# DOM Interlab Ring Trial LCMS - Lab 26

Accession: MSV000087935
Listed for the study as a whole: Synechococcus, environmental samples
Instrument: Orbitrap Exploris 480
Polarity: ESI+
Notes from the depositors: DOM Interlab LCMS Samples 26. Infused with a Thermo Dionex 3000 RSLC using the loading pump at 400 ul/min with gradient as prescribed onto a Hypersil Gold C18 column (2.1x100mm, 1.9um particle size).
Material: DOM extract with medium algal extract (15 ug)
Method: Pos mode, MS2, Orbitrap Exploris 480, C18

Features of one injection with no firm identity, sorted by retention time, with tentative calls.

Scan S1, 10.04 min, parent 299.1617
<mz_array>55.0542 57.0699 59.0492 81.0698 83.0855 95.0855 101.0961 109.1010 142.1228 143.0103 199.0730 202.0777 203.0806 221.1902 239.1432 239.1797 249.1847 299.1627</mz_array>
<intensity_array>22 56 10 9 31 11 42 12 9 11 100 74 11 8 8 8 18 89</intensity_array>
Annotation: Tentatively Bis(2-butoxyethyl) hydrogen phosphate, CCCCOCCOP(=O)(O)OCCOCCCC (C12H27O6P, [M+H]+). Likely class: Organic phosphoric acids and derivatives. Confidence 0.67.
Possible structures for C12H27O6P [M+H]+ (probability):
Bis(2-butoxyethyl) hydrogen phosphate, CCCCOCCOP(=O)(O)OCCOCCCC (67%)
bis[2-(2-methylpropoxy)ethyl] hydrogen phosphate, CC(C)COCCOP(=O)(O)OCCOCC(C)C (3%)
other (30%)
Annotated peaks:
m/z 55.0542 C4H7+
m/z 57.0699 C4H9+
m/z 59.0492 C3H7O+
m/z 81.0698 C6H9+
m/z 83.0855 C6H11+
m/z 95.0855 C7H11+
m/z 101.0961 C6H13O+
m/z 109.1010 C8H13+
m/z 143.0103 C2H8O5P+
m/z 199.0730 C6H16O5P+
m/z 299.1627 C12H28O6P+ (precursor)

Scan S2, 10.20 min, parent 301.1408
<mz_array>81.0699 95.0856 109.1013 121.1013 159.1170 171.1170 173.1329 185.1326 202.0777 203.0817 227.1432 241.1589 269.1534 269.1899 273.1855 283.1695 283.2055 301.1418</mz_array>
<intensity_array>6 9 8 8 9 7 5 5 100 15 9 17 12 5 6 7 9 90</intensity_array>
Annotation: Ion formula C16H22NaO4+; adduct and structure open. Another ion of the same compound would help confirm this.

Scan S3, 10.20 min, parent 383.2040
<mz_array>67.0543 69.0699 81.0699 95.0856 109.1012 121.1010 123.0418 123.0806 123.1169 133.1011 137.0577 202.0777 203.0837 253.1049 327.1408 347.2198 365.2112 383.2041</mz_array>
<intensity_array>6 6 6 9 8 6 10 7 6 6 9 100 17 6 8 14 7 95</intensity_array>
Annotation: Ion formula C18H32NaO7+; adduct and structure open. Another ion of the same compound would help confirm this.

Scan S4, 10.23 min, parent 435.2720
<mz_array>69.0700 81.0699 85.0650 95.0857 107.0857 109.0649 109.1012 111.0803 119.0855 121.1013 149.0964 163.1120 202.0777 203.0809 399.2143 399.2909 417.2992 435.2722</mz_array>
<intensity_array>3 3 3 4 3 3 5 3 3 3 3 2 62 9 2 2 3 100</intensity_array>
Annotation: Low-mass fragments fit 119.0855 C9H11+, 109.1012 C8H13+, 107.0857 C8H11+, 95.0857 C7H11+, 81.0699 C6H9+, 69.0700 C5H9+.

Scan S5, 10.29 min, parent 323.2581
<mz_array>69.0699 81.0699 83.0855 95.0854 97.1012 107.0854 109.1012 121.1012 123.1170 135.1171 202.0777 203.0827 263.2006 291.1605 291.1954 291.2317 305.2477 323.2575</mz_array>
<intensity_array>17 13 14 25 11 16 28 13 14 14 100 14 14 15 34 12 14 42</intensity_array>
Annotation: Likely formula C20H34O3 ([M+H]+, ion C20H35O3+). Confidence 0.85.
Annotated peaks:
m/z 69.0699 C5H9+
m/z 81.0699 C6H9+
m/z 83.0855 C6H11+
m/z 95.0854 C7H11+
m/z 97.1012 C7H13+
m/z 107.0854 C8H11+
m/z 109.1012 C8H13+
m/z 121.1012 C9H13+
m/z 123.1170 C9H15+
m/z 135.1171 C10H15+
m/z 263.2006 C17H27O2+ (loss of C3H8O)
m/z 291.2317 C19H31O2+ (loss of CH4O)
m/z 305.2477 C20H33O2+ (loss of H2O)
m/z 323.2575 C20H35O3+ (precursor)

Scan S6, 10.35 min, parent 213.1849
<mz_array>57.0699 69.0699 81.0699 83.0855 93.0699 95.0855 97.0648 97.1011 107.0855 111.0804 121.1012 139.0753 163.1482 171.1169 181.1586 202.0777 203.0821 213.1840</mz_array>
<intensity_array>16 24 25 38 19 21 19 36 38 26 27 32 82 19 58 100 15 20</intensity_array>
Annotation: Ion formula C13H25O2+; adduct and structure open. Confidence 1.00.
Annotated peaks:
m/z 57.0699 C4H9+
m/z 69.0699 C5H9+
m/z 81.0699 C6H9+
m/z 83.0855 C6H11+
m/z 93.0699 C7H9+
m/z 95.0855 C7H11+
m/z 97.0648 C6H9O+
m/z 97.1011 C7H13+
m/z 107.0855 C8H11+
m/z 111.0804 C7H11O+
m/z 163.1482 C12H19+ (loss of CH6O2)
m/z 181.1586 C12H21O+ (loss of CH4O)
m/z 213.1840 C13H25O2+ (precursor)

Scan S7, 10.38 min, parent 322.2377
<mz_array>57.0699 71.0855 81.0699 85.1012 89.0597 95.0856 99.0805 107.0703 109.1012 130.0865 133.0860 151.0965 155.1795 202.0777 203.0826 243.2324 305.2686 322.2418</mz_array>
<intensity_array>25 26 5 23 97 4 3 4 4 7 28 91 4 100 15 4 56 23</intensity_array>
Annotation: Tentative composition C19H32NO3+. Some main peaks are unassigned, so the spectrum may be mixed.

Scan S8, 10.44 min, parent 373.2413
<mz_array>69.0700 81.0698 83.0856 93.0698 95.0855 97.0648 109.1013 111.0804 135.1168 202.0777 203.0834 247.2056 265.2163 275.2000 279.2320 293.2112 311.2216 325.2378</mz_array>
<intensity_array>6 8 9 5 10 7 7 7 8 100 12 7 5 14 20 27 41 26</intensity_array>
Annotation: Precursor loses CH4S to 325.2378. Low-mass fragments fit 135.1168 C10H15+, 111.0804 C7H11O+, 109.1013 C8H13+, 97.0648 C6H9O+, 95.0855 C7H11+, 93.0698 C7H9+, 83.0856 C6H11+, 81.0698 C6H9+, 69.0700 C5H9+. Candidate ion formulas, none certain: C20H37O4S+ 0.14.

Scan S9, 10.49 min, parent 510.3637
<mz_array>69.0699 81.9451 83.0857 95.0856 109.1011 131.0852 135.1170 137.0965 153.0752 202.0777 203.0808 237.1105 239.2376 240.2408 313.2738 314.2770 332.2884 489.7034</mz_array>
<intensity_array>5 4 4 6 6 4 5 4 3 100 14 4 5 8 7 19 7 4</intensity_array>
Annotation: Tentative composition C25H52NO9+.

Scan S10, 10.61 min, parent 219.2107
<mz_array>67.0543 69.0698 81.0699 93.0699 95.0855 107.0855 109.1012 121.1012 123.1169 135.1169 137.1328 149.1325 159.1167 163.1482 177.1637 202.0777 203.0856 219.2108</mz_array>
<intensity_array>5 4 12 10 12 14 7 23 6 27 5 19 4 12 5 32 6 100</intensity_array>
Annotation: Ion formula C16H27+; adduct and structure open. Confidence 1.00.
Annotated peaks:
m/z 67.0543 C5H7+
m/z 69.0698 C5H9+
m/z 81.0699 C6H9+
m/z 93.0699 C7H9+
m/z 95.0855 C7H11+
m/z 107.0855 C8H11+
m/z 109.1012 C8H13+
m/z 121.1012 C9H13+ (loss of C7H14)
m/z 123.1169 C9H15+ (loss of C7H12)
m/z 135.1169 C10H15+ (loss of C6H12)
m/z 137.1328 C10H17+ (loss of C6H10)
m/z 149.1325 C11H17+ (loss of C5H10)
m/z 163.1482 C12H19+ (loss of C4H8)
m/z 177.1637 C13H21+ (loss of C3H6)
m/z 219.2108 C16H27+ (precursor)

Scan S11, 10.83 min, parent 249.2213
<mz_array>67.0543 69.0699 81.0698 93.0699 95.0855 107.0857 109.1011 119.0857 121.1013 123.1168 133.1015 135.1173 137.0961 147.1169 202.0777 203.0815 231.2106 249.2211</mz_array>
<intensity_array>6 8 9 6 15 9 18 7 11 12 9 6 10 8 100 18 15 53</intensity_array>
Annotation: Likely formula C17H28O ([M+H]+, ion C17H29O+).

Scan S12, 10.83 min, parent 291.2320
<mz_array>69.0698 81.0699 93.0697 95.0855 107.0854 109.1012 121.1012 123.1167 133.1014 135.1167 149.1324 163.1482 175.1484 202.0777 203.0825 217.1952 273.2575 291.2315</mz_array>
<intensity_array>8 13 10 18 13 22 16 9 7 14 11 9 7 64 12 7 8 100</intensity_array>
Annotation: Ion formula C19H31O2+; adduct and structure open. Confidence 1.00.
Annotated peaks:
m/z 69.0698 C5H9+
m/z 81.0699 C6H9+
m/z 93.0697 C7H9+
m/z 95.0855 C7H11+
m/z 107.0854 C8H11+
m/z 109.1012 C8H13+
m/z 121.1012 C9H13+
m/z 123.1167 C9H15+
m/z 133.1014 C10H13+
m/z 135.1167 C10H15+
m/z 149.1324 C11H17+
m/z 163.1482 C12H19+
m/z 175.1484 C13H19+
m/z 217.1952 C16H25+ (loss of C3H6O2)
m/z 291.2315 C19H31O2+ (precursor)

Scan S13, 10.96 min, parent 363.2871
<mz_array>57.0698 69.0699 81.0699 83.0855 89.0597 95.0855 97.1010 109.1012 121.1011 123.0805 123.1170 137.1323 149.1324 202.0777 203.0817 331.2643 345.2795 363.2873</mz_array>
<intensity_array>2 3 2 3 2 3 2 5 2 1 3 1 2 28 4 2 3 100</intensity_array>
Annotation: Low-mass fragments fit 149.1324 C11H17+, 137.1323 C10H17+, 123.1170 C9H15+, 123.0805 C8H11O+, 121.1011 C9H13+, 109.1012 C8H13+, 97.1010 C7H13+, 95.0855 C7H11+, 89.0597 C4H9O2+, 83.0855 C6H11+, 81.0699 C6H9+, 69.0699 C5H9+, 57.0698 C4H9+.

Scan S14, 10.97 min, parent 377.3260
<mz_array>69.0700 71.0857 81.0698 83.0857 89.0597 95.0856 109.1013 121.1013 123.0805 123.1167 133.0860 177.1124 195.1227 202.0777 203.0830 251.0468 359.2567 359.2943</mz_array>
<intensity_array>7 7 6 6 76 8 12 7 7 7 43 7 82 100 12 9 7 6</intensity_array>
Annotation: Likely formula C21H44O5 ([M+H]+, ion C21H45O5+). Likely class: Organooxygen compounds. Confidence 0.98.
Annotated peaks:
m/z 69.0700 C5H9+
m/z 71.0857 C5H11+
m/z 81.0698 C6H9+
m/z 83.0857 C6H11+
m/z 95.0856 C7H11+
m/z 109.1013 C8H13+
m/z 121.1013 C9H13+
m/z 123.0805 C8H11O+
m/z 123.1167 C9H15+
m/z 195.1227 C8H19O5+

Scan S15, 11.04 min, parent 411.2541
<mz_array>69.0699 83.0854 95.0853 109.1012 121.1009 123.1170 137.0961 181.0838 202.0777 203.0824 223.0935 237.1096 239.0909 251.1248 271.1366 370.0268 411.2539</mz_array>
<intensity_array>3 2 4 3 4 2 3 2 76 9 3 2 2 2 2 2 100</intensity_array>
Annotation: Low-mass fragments fit 121.1009 C9H13+, 95.0853 C7H11+.

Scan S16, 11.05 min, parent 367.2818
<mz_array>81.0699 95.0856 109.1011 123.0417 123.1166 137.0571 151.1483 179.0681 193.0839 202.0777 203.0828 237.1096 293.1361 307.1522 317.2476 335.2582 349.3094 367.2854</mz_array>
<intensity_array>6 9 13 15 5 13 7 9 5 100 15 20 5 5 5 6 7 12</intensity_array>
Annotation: Low-mass fragments fit 151.1483 C11H19+, 123.1166 C9H15+, 109.1011 C8H13+, 95.0856 C7H11+, 81.0699 C6H9+.

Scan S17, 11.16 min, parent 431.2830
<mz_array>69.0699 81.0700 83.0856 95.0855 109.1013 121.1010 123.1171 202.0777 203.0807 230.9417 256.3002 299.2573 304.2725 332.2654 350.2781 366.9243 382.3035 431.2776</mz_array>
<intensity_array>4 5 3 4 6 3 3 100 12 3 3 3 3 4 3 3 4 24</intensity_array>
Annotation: Candidate ion formulas, none certain: C23H43O5S+ 0.61. If right, neutral C23H42O5S, [M+H]+. Assuming C23H43O5S+: fragment formulas: 109.1013 C8H13+, 95.0855 C7H11+, 81.0700 C6H9+.

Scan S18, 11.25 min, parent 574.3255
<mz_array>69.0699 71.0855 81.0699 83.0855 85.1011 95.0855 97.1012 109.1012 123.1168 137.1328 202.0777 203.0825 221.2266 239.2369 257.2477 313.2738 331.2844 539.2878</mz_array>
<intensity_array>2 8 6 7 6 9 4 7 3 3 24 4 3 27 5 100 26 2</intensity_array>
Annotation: Tentatively the lipid SQMG 16:0 (C25H48O11S, [M+NH4]+). Confidence 0.54.
Annotated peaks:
m/z 71.0855 C5H11+
m/z 81.0699 C6H9+
m/z 83.0855 C6H11+
m/z 85.1011 C6H13+
m/z 95.0855 C7H11+
m/z 109.1012 C8H13+
m/z 239.2369 C16H31O+
m/z 257.2477 C16H33O2+
m/z 313.2738 C19H37O3+
m/z 331.2844 C19H39O4+

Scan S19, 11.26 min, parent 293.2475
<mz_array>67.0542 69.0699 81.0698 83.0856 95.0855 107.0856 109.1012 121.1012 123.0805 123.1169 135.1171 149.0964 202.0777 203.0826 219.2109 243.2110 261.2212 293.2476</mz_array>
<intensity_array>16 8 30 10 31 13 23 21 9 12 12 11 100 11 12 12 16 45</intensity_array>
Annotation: Likely formula C19H32O2 ([M+H]+, ion C19H33O2+). Likely class: Fatty Acyls. Confidence 0.83.
Annotated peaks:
m/z 67.0542 C5H7+
m/z 69.0699 C5H9+
m/z 81.0698 C6H9+
m/z 83.0856 C6H11+
m/z 95.0855 C7H11+
m/z 107.0856 C8H11+
m/z 109.1012 C8H13+
m/z 121.1012 C9H13+
m/z 123.0805 C8H11O+
m/z 123.1169 C9H15+
m/z 135.1171 C10H15+
m/z 149.0964 C10H13O+
m/z 219.2109 C16H27+ (loss of C3H6O2)
m/z 243.2110 C18H27+ (loss of CH6O2)
m/z 261.2212 C18H29O+ (loss of CH4O)
m/z 293.2476 C19H33O2+ (precursor)

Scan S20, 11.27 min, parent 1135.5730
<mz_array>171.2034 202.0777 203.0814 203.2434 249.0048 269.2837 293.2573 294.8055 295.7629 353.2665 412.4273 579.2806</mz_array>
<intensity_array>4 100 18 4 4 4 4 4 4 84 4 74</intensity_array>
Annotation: Tentatively the lipid SQMG 16:0 (C25H48O11S, [2M+Na]+). Another ion of the same compound would help confirm this. Confidence 0.50.
Annotated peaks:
m/z 269.2837 C18H37O+
m/z 353.2665 C19H38NaO4+

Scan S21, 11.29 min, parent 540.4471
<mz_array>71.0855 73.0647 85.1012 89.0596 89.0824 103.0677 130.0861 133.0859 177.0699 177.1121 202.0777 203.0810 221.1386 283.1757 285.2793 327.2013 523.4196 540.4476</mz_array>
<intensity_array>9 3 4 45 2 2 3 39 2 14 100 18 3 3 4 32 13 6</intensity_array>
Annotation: Likely formula C28H58O8 ([M+NH4]+, ion C28H62NO8+). Likely class: Organooxygen compounds. Confidence 0.94.
Possible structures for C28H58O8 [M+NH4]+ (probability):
CCCCCCCCCCCCCCOCCOCCOCCOCCOCCOCCOCCO (46%)
CCCCCCCCCCCCC(C)OCCOCCOCCOCCOCCOCCOCCO (in silico) (3%)
other (51%)
Annotated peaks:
m/z 71.0855 C5H11+
m/z 285.2793 C18H37O2+
m/z 327.2013 C14H31O8+
m/z 523.4196 C28H59O8+ (loss of NH3)
m/z 540.4476 C28H62NO8+ (precursor)

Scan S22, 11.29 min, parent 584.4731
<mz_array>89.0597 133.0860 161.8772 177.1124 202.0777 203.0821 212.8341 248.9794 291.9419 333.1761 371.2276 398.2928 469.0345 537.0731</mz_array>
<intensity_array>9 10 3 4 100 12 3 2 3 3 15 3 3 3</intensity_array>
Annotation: Likely formula C30H62O9 ([M+NH4]+, ion C30H66NO9+).

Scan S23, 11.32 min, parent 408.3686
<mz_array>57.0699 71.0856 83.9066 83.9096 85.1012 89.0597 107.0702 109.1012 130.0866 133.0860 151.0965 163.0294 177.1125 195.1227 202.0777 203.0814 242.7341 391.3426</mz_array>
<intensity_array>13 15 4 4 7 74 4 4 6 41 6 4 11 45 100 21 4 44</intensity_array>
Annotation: Likely formula C22H46O5 ([M+NH4]+, ion C22H50NO5+). Confidence 0.82.
Possible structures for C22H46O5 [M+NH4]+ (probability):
2-[2-[2-(2-tetradecoxyethoxy)ethoxy]ethoxy]ethanol, CCCCCCCCCCCCCCOCCOCCOCCOCCO (23%)
CCCCCCCCCCCCC(C)OCCOCCOCCOCCO (in silico) (3%)
other (74%)
Annotated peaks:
m/z 57.0699 C4H9+
m/z 71.0856 C5H11+
m/z 85.1012 C6H13+
m/z 107.0702 C4H11O3+
m/z 109.1012 C8H13+
m/z 151.0965 C6H15O4+
m/z 195.1227 C8H19O5+
m/z 391.3426 C22H47O5+ (loss of NH3)

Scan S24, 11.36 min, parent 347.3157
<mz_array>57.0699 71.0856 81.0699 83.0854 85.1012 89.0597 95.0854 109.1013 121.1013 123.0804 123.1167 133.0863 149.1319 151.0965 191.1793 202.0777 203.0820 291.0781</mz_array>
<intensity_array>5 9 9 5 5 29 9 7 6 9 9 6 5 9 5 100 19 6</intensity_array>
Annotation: Tentative composition C20H43O4+. Another ion of the same compound would help confirm this.

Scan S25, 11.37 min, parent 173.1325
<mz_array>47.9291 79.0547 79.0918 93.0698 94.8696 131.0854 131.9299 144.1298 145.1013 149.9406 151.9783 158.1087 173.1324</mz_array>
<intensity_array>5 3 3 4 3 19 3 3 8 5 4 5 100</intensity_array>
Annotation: Ion formula C13H17+; adduct and structure open. This scan alone may not settle the call. Confidence 0.97.
Possible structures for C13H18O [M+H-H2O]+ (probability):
4,6,7-trimethyl-1,2,3,4-tetrahydronaphthalen-1-ol, Cc1cc2c(cc1C)C(O)CCC2C (9%)
2,2,4,7-tetramethyl-1,3-dihydroinden-1-ol, Cc1ccc(C)c2c1CC(C)(C)C2O (4%)
other (87%)
Annotated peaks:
m/z 79.0547 C6H7+ (loss of C7H10)
m/z 93.0698 C7H9+ (loss of C6H8)
m/z 131.0854 C10H11+ (loss of C3H6)
m/z 145.1013 C11H13+ (loss of C2H4)
m/z 158.1087 C12H14+•
m/z 173.1324 C13H17+ (precursor)
